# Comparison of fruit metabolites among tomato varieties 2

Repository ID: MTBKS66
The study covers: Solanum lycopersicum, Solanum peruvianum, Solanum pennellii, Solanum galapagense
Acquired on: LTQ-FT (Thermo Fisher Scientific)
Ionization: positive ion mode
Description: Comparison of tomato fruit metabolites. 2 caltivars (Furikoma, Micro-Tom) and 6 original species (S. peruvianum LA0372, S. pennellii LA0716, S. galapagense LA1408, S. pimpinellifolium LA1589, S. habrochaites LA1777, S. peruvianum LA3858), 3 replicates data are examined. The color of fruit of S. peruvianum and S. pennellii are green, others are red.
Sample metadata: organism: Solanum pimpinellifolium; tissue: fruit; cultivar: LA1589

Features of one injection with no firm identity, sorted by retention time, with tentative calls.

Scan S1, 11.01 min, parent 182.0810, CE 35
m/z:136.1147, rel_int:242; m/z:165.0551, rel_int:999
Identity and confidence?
The ion is C9H12NO3+. (p = 0.93).
Fragment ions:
  m/z 165.0551 C9H9O3+ (loss of NH3)

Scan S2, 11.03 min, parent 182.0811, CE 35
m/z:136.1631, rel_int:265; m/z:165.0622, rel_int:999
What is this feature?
The ion is C9H12NO3+. This scan alone may not settle the call. Some main peaks are unassigned, so the spectrum may be mixed.

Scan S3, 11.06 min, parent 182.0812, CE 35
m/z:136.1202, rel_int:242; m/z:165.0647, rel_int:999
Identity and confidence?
Best ion formula, uncertain: C9H12NO3+. Some main peaks are unassigned, so the spectrum may be mixed.

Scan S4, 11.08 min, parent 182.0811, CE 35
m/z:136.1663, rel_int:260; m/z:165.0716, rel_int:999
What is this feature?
The ion is C9H12NO3+. This scan alone may not settle the call. Some main peaks are unassigned, so the spectrum may be mixed.

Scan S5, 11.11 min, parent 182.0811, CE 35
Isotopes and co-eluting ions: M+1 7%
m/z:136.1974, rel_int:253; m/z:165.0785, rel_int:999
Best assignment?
The ion is C9H12NO3+. This scan alone may not settle the call. (p = 0.92).
Ranked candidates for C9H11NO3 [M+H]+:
  Tyrosine, NC(Cc1ccc(O)cc1)C(=O)O (14%)
  none of these (86%)

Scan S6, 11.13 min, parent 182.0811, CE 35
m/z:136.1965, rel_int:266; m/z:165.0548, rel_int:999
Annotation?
The ion is C9H12NO3+. This scan alone may not settle the call. (p = 0.92).
Fragment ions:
  m/z 165.0548 C9H9O3+ (loss of NH3)

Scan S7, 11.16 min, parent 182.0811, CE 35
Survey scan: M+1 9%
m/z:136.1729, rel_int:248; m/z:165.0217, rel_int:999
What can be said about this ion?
The ion is C9H12NO3+. This scan alone may not settle the call. Some main peaks are unassigned, so the spectrum may be mixed.

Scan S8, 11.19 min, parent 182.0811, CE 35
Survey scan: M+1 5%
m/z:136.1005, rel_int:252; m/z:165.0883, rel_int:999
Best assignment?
The ion is C9H12NO3+. This scan alone may not settle the call. Some main peaks are unassigned, so the spectrum may be mixed.
